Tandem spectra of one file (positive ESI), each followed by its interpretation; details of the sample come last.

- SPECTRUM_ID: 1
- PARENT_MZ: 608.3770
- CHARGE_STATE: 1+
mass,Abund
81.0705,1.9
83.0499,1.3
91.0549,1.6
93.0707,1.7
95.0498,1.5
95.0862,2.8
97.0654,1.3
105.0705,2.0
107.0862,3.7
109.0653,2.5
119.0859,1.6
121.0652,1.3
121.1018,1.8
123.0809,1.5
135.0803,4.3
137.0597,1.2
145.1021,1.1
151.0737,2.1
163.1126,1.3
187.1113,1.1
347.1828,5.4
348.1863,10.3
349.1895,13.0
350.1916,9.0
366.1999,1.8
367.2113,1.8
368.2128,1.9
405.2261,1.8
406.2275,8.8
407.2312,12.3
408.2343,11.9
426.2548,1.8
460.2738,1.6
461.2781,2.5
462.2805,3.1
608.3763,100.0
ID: Fragments with one fitting formula: 135.0803 C9H11O+, 123.0809 C8H11O+, 121.1018 C9H13+, 121.0652 C8H9O+, 119.0859 C9H11+, 109.0653 C7H9O+, 107.0862 C8H11+, 105.0705 C8H9+, 97.0654 C6H9O+, 91.0549 C7H7+. Formula: undetermined. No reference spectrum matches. It comes off at 10.8 min.

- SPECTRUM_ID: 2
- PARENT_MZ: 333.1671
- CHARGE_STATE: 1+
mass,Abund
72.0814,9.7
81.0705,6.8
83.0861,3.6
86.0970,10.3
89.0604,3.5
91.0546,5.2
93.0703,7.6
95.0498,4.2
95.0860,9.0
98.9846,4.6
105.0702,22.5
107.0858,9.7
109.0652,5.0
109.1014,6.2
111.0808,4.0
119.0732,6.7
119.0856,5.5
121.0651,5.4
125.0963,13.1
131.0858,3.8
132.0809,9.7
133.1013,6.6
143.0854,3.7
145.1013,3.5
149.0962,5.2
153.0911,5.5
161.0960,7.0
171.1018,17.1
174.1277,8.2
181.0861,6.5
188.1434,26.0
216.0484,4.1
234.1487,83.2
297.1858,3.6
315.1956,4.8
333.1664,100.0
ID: Fragments with one fitting formula: 174.1277 C12H16N+, 171.1018 C9H15O3+, 161.0960 C11H13O+, 149.0962 C10H13O+, 133.1013 C10H13+, 132.0809 C9H10N+, 125.0963 C8H13O+, 121.0651 C8H9O+, 119.0856 C9H11+, 109.1014 C8H13+, 109.0652 C7H9O+, 107.0858 C8H11+, 105.0702 C8H9+, 95.0860 C7H11+, 95.0498 C6H7O+, 93.0703 C7H9+, 91.0546 C7H7+, 86.0970 C5H12N+, 81.0705 C6H9+. Formula: undetermined. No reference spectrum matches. It comes off at 11.0 min.

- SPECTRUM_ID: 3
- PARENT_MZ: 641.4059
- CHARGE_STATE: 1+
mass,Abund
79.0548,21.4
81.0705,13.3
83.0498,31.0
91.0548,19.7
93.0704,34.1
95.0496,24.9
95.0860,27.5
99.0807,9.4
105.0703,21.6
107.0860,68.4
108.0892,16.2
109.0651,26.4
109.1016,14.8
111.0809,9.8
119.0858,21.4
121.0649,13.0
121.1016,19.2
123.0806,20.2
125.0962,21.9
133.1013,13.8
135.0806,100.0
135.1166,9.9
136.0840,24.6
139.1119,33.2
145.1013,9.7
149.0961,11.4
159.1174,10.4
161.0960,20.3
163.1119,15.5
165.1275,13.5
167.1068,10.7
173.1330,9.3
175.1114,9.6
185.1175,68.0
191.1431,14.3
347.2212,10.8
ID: Fragments with one fitting formula: 173.1330 C13H17+, 165.1275 C11H17O+, 163.1119 C11H15O+, 161.0960 C11H13O+, 159.1174 C12H15+, 149.0961 C10H13O+, 145.1013 C11H13+, 139.1119 C9H15O+, 135.1166 C10H15+, 135.0806 C9H11O+, 133.1013 C10H13+, 125.0962 C8H13O+, 123.0806 C8H11O+, 121.1016 C9H13+, 121.0649 C8H9O+, 119.0858 C9H11+, 111.0809 C7H11O+, 109.1016 C8H13+, 109.0651 C7H9O+, 107.0860 C8H11+, 105.0703 C8H9+, 99.0807 C6H11O+, 95.0860 C7H11+, 95.0496 C6H7O+, 93.0704 C7H9+, 91.0548 C7H7+, 83.0498 C5H7O+, 81.0705 C6H9+, 79.0548 C6H7+. Possible markers: 91.0548 (benzyl or tropylium). Candidate ion formulas, none certain: C38H57O8+, score 0.18. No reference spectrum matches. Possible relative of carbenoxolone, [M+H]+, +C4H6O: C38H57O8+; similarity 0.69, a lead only. It comes off at 11.0 min.

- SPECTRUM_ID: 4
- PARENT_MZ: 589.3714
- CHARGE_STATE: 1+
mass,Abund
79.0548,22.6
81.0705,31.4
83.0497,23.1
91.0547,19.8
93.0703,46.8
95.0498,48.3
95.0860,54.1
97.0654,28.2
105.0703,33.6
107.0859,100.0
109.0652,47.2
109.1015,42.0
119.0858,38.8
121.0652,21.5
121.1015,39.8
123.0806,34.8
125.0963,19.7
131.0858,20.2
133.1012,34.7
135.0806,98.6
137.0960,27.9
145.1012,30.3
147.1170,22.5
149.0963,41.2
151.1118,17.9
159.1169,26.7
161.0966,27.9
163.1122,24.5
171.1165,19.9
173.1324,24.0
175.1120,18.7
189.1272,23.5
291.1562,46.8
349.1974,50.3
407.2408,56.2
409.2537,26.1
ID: Fragments with one fitting formula: 173.1324 C13H17+, 163.1122 C11H15O+, 159.1169 C12H15+, 151.1118 C10H15O+, 149.0963 C10H13O+, 147.1170 C11H15+, 145.1012 C11H13+, 137.0960 C9H13O+, 135.0806 C9H11O+, 133.1012 C10H13+, 131.0858 C10H11+, 125.0963 C8H13O+, 123.0806 C8H11O+, 121.1015 C9H13+, 121.0652 C8H9O+, 119.0858 C9H11+, 109.1015 C8H13+, 109.0652 C7H9O+, 107.0859 C8H11+, 105.0703 C8H9+, 97.0654 C6H9O+, 95.0860 C7H11+, 95.0498 C6H7O+, 93.0703 C7H9+, 91.0547 C7H7+, 83.0497 C5H7O+. Possible markers: 91.0547 (benzyl or tropylium). Formula: undetermined. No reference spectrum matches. It comes off at 11.1 min.

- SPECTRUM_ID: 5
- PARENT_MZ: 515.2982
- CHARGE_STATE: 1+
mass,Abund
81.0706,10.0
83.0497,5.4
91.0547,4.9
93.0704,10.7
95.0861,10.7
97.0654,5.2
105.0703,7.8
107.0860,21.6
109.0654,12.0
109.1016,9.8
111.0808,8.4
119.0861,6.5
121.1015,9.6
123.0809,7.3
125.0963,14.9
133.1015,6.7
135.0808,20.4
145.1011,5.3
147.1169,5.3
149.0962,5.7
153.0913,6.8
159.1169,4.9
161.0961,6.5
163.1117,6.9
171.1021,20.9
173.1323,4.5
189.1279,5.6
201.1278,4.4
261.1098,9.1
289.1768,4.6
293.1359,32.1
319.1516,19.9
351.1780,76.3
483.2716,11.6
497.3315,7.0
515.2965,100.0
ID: Fragments with one fitting formula: 173.1323 C13H17+, 171.1021 C9H15O3+, 163.1117 C11H15O+, 161.0961 C11H13O+, 159.1169 C12H15+, 153.0913 C9H13O2+, 149.0962 C10H13O+, 147.1169 C11H15+, 145.1011 C11H13+, 135.0808 C9H11O+, 133.1015 C10H13+, 125.0963 C8H13O+, 123.0809 C8H11O+, 121.1015 C9H13+, 119.0861 C9H11+, 111.0808 C7H11O+, 109.1016 C8H13+, 109.0654 C7H9O+, 107.0860 C8H11+, 105.0703 C8H9+, 97.0654 C6H9O+, 95.0861 C7H11+, 93.0704 C7H9+, 91.0547 C7H7+, 83.0497 C5H7O+. Candidate ion formulas, none certain: C28H44NaO7+, score 0.24. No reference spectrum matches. It comes off at 11.1 min.

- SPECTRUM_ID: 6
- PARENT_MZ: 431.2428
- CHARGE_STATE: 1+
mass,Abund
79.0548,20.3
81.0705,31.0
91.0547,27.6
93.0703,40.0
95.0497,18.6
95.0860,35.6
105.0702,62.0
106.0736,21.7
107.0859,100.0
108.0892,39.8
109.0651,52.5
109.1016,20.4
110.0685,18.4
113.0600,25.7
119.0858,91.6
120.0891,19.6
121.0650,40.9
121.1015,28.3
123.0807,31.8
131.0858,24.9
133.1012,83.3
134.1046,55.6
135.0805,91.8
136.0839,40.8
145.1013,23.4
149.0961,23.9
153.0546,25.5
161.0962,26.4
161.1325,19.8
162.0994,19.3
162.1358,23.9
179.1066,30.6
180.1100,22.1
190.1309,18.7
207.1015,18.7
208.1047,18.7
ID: C25H35O6+; most likely C25H34O6 as [M+H]+. No structure assigned. It comes off at 11.3 min.
Peaks:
79.0548 C6H7+
81.0705 C6H9+
91.0547 C7H7+
93.0703 C7H9+
95.0497 C6H7O+
95.0860 C7H11+
105.0702 C8H9+
107.0859 C8H11+
109.0651 C7H9O+
109.1016 C8H13+
113.0600 C6H9O2+
119.0858 C9H11+
121.0650 C8H9O+
121.1015 C9H13+
123.0807 C8H11O+
131.0858 C10H11+
133.1012 C10H13+
135.0805 C9H11O+
145.1013 C11H13+
149.0961 C10H13O+
153.0546 C8H9O3+
161.0962 C11H13O+
161.1325 C12H17+
179.1066 C11H15O2+
207.1015 C12H15O3+

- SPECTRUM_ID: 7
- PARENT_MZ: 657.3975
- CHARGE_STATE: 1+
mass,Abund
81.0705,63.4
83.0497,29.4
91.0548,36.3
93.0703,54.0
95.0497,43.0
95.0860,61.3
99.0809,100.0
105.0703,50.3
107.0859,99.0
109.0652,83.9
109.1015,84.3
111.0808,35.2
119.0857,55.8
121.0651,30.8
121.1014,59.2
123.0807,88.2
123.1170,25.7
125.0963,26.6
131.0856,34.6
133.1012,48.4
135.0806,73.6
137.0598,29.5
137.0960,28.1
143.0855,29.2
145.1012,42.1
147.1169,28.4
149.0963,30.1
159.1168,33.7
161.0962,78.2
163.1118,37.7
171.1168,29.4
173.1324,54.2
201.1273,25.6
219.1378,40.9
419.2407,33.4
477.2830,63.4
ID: Fragments with one fitting formula: 173.1324 C13H17+, 171.1168 C13H15+, 163.1118 C11H15O+, 159.1168 C12H15+, 149.0963 C10H13O+, 147.1169 C11H15+, 145.1012 C11H13+, 143.0855 C11H11+, 137.0960 C9H13O+, 135.0806 C9H11O+, 133.1012 C10H13+, 131.0856 C10H11+, 125.0963 C8H13O+, 123.1170 C9H15+, 123.0807 C8H11O+, 121.1014 C9H13+, 121.0651 C8H9O+, 119.0857 C9H11+, 111.0808 C7H11O+, 109.1015 C8H13+, 109.0652 C7H9O+, 107.0859 C8H11+, 105.0703 C8H9+, 99.0809 C6H11O+, 95.0860 C7H11+, 95.0497 C6H7O+, 93.0703 C7H9+, 91.0548 C7H7+, 83.0497 C5H7O+. Possible markers: 91.0548 (benzyl or tropylium). Candidate ion formulas, none certain: C31H62O12P+, score 0.29; C36H58NaO9+, score 0.12. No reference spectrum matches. It comes off at 11.3 min.

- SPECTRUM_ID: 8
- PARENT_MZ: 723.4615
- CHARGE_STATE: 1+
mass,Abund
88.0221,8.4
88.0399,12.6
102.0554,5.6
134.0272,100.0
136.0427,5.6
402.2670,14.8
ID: Fragments with one fitting formula: 102.0554 C4H8NO2+, 88.0399 C3H6NO2+. Formula: undetermined. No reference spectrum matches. It comes off at 11.4 min.

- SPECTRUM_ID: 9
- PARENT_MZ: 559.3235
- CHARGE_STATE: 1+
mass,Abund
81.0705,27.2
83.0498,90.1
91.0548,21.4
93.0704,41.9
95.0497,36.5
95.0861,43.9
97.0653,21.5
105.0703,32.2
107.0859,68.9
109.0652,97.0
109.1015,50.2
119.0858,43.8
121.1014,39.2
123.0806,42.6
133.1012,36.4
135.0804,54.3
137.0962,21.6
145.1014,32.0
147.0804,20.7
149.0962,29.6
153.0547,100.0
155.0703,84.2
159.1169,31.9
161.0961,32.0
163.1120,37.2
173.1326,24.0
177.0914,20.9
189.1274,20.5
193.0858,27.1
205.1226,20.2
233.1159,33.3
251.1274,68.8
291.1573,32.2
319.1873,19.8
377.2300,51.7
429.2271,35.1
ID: Fragments with one fitting formula: 173.1326 C13H17+, 163.1120 C11H15O+, 159.1169 C12H15+, 155.0703 C8H11O3+, 153.0547 C8H9O3+, 149.0962 C10H13O+, 147.0804 C10H11O+, 145.1014 C11H13+, 137.0962 C9H13O+, 135.0804 C9H11O+, 133.1012 C10H13+, 123.0806 C8H11O+, 121.1014 C9H13+, 119.0858 C9H11+, 109.1015 C8H13+, 109.0652 C7H9O+, 107.0859 C8H11+, 105.0703 C8H9+, 97.0653 C6H9O+, 95.0861 C7H11+, 95.0497 C6H7O+, 93.0704 C7H9+, 91.0548 C7H7+, 83.0498 C5H7O+, 81.0705 C6H9+. Possible markers: 91.0548 (benzyl or tropylium). Formula: undetermined. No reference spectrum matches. It comes off at 11.4 min.

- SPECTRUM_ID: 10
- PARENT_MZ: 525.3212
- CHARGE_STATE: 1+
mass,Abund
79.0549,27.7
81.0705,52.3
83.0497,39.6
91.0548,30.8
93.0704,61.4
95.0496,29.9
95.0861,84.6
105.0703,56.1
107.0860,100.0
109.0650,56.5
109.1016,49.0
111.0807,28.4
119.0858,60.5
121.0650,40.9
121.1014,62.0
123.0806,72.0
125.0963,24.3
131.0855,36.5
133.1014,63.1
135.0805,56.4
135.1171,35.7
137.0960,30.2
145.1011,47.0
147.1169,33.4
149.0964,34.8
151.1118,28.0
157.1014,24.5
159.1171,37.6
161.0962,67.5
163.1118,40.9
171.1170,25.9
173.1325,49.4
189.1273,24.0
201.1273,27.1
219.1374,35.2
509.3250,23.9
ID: Ion formula probably C32H45O6+. It comes off at 11.6 min.
Peaks:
79.0549 C6H7+
81.0705 C6H9+
83.0497 C5H7O+
91.0548 C7H7+
93.0704 C7H9+
95.0496 C6H7O+
95.0861 C7H11+
105.0703 C8H9+
107.0860 C8H11+
109.0650 C7H9O+
109.1016 C8H13+
111.0807 C7H11O+
119.0858 C9H11+
121.0650 C8H9O+
121.1014 C9H13+
123.0806 C8H11O+
125.0963 C8H13O+
131.0855 C10H11+
133.1014 C10H13+
135.0805 C9H11O+
135.1171 C10H15+
137.0960 C9H13O+
145.1011 C11H13+
147.1169 C11H15+
149.0964 C10H13O+
151.1118 C10H15O+
157.1014 C12H13+
159.1171 C12H15+
161.0962 C11H13O+
163.1118 C11H15O+
171.1170 C13H15+
173.1325 C13H17+
189.1273 C13H17O+
201.1273 C14H17O+
219.1374 C14H19O2+

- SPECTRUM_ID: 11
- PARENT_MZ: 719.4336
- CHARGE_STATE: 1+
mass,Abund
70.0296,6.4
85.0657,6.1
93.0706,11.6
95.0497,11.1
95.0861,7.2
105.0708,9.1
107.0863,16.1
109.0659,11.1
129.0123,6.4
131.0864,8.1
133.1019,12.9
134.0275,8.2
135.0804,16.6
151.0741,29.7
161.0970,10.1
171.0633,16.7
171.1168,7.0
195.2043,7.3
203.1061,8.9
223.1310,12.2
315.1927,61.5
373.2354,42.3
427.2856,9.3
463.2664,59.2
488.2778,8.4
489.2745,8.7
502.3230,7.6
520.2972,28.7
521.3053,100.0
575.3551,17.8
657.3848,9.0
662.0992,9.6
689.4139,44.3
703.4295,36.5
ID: Fragments with one fitting formula: 171.1168 C13H15+, 135.0804 C9H11O+, 133.1019 C10H13+, 95.0861 C7H11+, 95.0497 C6H7O+. Formula: undetermined. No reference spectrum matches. It comes off at 11.8 min.

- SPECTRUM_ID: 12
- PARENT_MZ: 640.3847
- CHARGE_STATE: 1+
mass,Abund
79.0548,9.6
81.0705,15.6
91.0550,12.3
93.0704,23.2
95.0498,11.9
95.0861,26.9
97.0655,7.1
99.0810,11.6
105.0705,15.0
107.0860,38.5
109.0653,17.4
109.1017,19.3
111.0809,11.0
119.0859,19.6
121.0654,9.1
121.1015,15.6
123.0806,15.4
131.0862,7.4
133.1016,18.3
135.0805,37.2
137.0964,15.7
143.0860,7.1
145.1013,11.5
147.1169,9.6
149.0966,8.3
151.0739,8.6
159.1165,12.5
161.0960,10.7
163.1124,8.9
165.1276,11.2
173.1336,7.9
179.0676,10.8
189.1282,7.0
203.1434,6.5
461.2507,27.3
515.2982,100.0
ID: Fragments with one fitting formula: 165.1276 C11H17O+, 163.1124 C11H15O+, 161.0960 C11H13O+, 149.0966 C10H13O+, 147.1169 C11H15+, 145.1013 C11H13+, 143.0860 C11H11+, 137.0964 C9H13O+, 135.0805 C9H11O+, 133.1016 C10H13+, 123.0806 C8H11O+, 121.1015 C9H13+, 121.0654 C8H9O+, 119.0859 C9H11+, 111.0809 C7H11O+, 109.1017 C8H13+, 109.0653 C7H9O+, 107.0860 C8H11+, 105.0705 C8H9+, 99.0810 C6H11O+, 95.0861 C7H11+, 95.0498 C6H7O+, 93.0704 C7H9+, 81.0705 C6H9+. Formula: undetermined. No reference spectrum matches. It comes off at 12.1 min.

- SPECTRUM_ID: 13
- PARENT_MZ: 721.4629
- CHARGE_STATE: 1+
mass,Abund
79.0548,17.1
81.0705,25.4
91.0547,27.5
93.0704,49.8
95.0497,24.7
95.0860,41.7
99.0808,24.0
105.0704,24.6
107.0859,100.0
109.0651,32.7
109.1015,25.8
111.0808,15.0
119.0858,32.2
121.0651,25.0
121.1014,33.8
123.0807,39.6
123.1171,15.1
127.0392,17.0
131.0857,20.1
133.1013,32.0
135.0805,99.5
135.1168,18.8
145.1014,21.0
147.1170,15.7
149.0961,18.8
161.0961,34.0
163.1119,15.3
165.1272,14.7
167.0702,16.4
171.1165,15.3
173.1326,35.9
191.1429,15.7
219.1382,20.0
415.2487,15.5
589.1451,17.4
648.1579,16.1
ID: Fragments with one fitting formula: 173.1326 C13H17+, 165.1272 C11H17O+, 163.1119 C11H15O+, 149.0961 C10H13O+, 147.1170 C11H15+, 145.1014 C11H13+, 135.1168 C10H15+, 135.0805 C9H11O+, 133.1013 C10H13+, 131.0857 C10H11+, 127.0392 C6H7O3+, 123.1171 C9H15+, 123.0807 C8H11O+, 121.1014 C9H13+, 121.0651 C8H9O+, 119.0858 C9H11+, 111.0808 C7H11O+, 109.1015 C8H13+, 109.0651 C7H9O+, 107.0859 C8H11+, 105.0704 C8H9+, 99.0808 C6H11O+, 95.0860 C7H11+, 95.0497 C6H7O+, 93.0704 C7H9+, 91.0547 C7H7+, 79.0548 C6H7+. Possible markers: 91.0547 (benzyl or tropylium). Candidate ion formulas, none certain: C39H65N2O10+, score 0.31. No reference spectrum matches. It comes off at 12.2 min.

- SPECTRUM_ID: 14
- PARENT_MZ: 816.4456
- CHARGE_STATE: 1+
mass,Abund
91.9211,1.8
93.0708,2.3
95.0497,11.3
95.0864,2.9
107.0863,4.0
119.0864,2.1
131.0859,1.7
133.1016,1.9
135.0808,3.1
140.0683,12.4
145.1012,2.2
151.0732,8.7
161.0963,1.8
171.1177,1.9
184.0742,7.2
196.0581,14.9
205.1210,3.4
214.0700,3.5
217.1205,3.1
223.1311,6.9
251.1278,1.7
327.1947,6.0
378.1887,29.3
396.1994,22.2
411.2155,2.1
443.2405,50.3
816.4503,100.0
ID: Fragments with one fitting formula: 135.0808 C9H11O+, 95.0497 C6H7O+. Formula: undetermined. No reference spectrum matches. It comes off at 12.4 min.

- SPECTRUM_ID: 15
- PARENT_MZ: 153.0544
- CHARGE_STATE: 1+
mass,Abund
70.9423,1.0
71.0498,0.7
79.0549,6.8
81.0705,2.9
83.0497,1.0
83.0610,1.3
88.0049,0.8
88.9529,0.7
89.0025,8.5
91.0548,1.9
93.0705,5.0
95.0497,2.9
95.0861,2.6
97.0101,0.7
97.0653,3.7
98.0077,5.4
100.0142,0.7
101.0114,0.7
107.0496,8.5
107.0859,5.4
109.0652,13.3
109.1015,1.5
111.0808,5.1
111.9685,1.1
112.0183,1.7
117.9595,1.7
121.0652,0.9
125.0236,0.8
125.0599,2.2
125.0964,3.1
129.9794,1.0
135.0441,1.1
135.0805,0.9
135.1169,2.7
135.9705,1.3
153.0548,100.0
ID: C8H9O3+; most likely C8H8O3 as [M+H]+. No structure assigned. It comes off at 12.6 min.
Peaks:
71.0498 C4H7O+ (loss of C4H2O2)
79.0549 C6H7+ (loss of C2H2O3)
81.0705 C6H9+ (loss of C2O3)
83.0497 C5H7O+ (loss of C3H2O2)
91.0548 C7H7+ (loss of CH2O3)
95.0497 C6H7O+ (loss of C2H2O2)
97.0653 C6H9O+ (loss of C2O2)
107.0496 C7H7O+ (loss of CH2O2)
109.0652 C7H9O+ (loss of CO2)
125.0236 C6H5O3+ (loss of C2H4)
125.0599 C7H9O2+ (loss of CO)
135.0441 C8H7O2+ (loss of H2O)
153.0548 precursor

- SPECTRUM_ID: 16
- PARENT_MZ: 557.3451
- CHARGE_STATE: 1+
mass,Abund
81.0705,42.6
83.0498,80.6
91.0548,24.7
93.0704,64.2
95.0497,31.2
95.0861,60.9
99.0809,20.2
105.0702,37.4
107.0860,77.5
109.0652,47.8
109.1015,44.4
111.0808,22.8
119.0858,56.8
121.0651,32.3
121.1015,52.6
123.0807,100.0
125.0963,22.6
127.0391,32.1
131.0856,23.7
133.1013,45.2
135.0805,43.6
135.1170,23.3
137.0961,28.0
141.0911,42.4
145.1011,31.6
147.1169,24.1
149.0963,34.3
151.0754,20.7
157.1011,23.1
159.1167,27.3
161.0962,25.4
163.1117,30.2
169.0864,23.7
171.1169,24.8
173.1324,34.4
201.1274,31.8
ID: C33H49O7+; most likely C33H48O7 as [M+H]+. No structure assigned. It comes off at 12.6 min.
Peaks:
81.0705 C6H9+
83.0498 C5H7O+
91.0548 C7H7+
93.0704 C7H9+
95.0497 C6H7O+
95.0861 C7H11+
99.0809 C6H11O+
105.0702 C8H9+
107.0860 C8H11+
109.0652 C7H9O+
109.1015 C8H13+
111.0808 C7H11O+
119.0858 C9H11+
121.0651 C8H9O+
121.1015 C9H13+
123.0807 C8H11O+
125.0963 C8H13O+
127.0391 C6H7O3+
131.0856 C10H11+
133.1013 C10H13+
135.0805 C9H11O+
135.1170 C10H15+
137.0961 C9H13O+
141.0911 C8H13O2+
145.1011 C11H13+
147.1169 C11H15+
149.0963 C10H13O+
151.0754 C9H11O2+
157.1011 C12H13+
159.1167 C12H15+
161.0962 C11H13O+
163.1117 C11H15O+
169.0864 C9H13O3+
171.1169 C13H15+
173.1324 C13H17+
201.1274 C14H17O+
Chance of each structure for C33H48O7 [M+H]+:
Kazusamycin, CCC(C=CC1OC(=O)C=CC1C)=CC(C)CC=CC(C)=CC(CO)C(=O)C(C)C(O)C(C)CC(C)=CC(=O)O 10%
other 90%

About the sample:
Species: Streptomyces scabies
Mass spectrometer: Q Exactive
Sample: genotype: wild type; medium: YMS; extract: methanol
Project: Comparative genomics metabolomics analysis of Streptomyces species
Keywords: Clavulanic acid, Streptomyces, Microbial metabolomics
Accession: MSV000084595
